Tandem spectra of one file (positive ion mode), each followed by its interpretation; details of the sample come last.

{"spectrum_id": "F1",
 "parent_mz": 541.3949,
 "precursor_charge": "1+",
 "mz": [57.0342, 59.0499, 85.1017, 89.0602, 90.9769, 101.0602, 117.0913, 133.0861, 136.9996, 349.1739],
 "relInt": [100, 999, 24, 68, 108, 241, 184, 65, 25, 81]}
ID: Tentatively PPG (9), CC(O)COC(C)COC(C)COC(C)COC(C)COC(C)COC(C)COC(C)COC(C)CO (C27H56O10, [M+H]+). Likely class: Organooxygen compounds. (p = 0.62). RT = 2370 s.
Ranked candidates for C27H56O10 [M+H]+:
  PPG (9), CC(O)COC(C)COC(C)COC(C)COC(C)COC(C)COC(C)COC(C)COC(C)CO (0.62)
  none of these (0.38)
Peak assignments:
  m/z 133.0861 C6H13O3+
  m/z 117.0913 C6H13O2+
  m/z 101.0602 C5H9O2+
  m/z 89.0602 C4H9O2+
  m/z 59.0499 C3H7O+
  m/z 57.0342 C3H5O+

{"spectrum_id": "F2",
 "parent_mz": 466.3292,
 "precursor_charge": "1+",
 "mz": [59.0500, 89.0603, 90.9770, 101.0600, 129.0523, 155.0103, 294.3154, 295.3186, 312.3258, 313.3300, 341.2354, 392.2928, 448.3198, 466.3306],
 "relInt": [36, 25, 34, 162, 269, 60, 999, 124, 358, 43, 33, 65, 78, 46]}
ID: Ion formula C23H49NO6P+; adduct and structure open. RT = 2373 s

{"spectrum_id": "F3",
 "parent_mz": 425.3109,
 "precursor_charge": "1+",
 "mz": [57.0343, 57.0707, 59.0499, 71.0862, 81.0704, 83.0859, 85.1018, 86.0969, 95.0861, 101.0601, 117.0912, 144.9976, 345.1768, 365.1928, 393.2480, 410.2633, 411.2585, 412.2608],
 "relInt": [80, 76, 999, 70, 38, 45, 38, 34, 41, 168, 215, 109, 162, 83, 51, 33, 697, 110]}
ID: [M+H]+ of C21H44O8; probably PPG (7), CC(O)COC(C)COC(C)COC(C)COC(C)COC(C)COC(C)CO or a near isomer. Likely class: Organooxygen compounds. (p = 0.85). RT = 2372 s.
Ranked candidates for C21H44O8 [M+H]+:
  PPG (7), CC(O)COC(C)COC(C)COC(C)COC(C)COC(C)COC(C)CO (0.33)
  CC(O)COCC(C)OCC(C)OCC(C)OCC(C)OCC(C)OCC(C)O (0.06)
  none of these (0.61)
Peak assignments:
  m/z 144.9976 CH5O8+
  m/z 117.0912 C6H13O2+
  m/z 101.0601 C5H9O2+
  m/z 95.0861 C7H11+
  m/z 83.0859 C6H11+
  m/z 71.0862 C5H11+
  m/z 59.0499 C3H7O+
  m/z 57.0707 C4H9+
  m/z 57.0343 C3H5O+

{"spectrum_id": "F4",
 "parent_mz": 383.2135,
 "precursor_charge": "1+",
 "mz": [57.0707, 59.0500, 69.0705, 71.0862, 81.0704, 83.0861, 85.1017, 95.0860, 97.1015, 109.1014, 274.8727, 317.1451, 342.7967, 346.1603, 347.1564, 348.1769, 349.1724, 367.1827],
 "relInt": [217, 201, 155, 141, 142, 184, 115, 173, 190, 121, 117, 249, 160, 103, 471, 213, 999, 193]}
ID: Losses from the precursor: H2O + NH3 to 348.1769. Small ions: 109.1014 C8H13+, 97.1015 C7H13+, 95.0860 C7H11+, 85.1017 C6H13+, 83.0861 C6H11+, 81.0704 C6H9+, 71.0862 C5H11+, 69.0705 C5H9+. RT = 2370 s

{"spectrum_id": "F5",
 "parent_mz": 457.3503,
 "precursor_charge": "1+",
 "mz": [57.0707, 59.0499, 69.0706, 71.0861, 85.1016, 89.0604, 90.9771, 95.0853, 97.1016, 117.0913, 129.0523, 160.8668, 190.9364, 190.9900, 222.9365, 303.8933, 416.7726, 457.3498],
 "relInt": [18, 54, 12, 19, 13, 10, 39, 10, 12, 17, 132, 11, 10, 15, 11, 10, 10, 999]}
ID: Small ions: 117.0913 C6H13O2+, 97.1016 C7H13+, 89.0604 C4H9O2+, 85.1016 C6H13+, 71.0861 C5H11+. RT = 2371 s

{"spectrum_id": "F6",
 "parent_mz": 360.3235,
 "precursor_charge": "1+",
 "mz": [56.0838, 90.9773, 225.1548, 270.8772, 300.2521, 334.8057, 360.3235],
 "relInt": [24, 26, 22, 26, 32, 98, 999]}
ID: Ion formula C22H43NNaO+; adduct and structure open. Another ion of the same compound would help confirm this. RT = 2372 s

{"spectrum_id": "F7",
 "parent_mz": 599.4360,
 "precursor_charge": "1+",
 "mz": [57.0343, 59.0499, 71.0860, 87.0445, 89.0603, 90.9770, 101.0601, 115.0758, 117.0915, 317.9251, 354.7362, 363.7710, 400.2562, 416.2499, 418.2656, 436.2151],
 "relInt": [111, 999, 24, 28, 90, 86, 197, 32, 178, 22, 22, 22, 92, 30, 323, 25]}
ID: Tentatively CC(O)COC(C)COC(C)COC(C)COC(C)COCC(C)OCC(C)OCC(C)OCC(C)OCC(C)O or a related isomer (C30H62O11, [M+H]+). Likely class: Organooxygen compounds. (p = 0.52). RT = 2370 s.
Ranked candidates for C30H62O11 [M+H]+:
  PPG (10), CC(O)COC(C)COC(C)COC(C)COC(C)COC(C)COC(C)COC(C)COC(C)COC(C)CO (0.30)
  CC(O)COC(C)COC(C)COC(C)COC(C)COCC(C)OCC(C)OCC(C)OCC(C)OCC(C)O (0.13)
  none of these (0.57)
Peak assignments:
  m/z 117.0915 C6H13O2+
  m/z 101.0601 C5H9O2+
  m/z 89.0603 C4H9O2+
  m/z 59.0499 C3H7O+
  m/z 57.0343 C3H5O+

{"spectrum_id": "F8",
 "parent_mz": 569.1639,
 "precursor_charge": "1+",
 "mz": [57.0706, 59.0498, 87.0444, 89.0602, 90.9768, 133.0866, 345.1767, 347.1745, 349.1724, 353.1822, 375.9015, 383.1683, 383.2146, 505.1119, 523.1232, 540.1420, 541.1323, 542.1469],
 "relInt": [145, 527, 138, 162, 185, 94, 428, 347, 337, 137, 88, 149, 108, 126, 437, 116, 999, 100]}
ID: Losses from the precursor: C2H6O to 523.1232. Small ions: 133.0866 C6H13O3+, 89.0602 C4H9O2+, 87.0444 C4H7O2+, 59.0498 C3H7O+. Commonly read as 89.0602 (polyethylene glycol unit), though other structures fit. RT = 2371 s

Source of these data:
Organism: Bathymodiolus gladius
Instrument: Q Exactive
Preparation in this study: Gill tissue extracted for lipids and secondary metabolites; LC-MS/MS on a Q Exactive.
Run details: material: gill tissue
Dataset: Bathymodiolus comp
Keywords: metabolomics
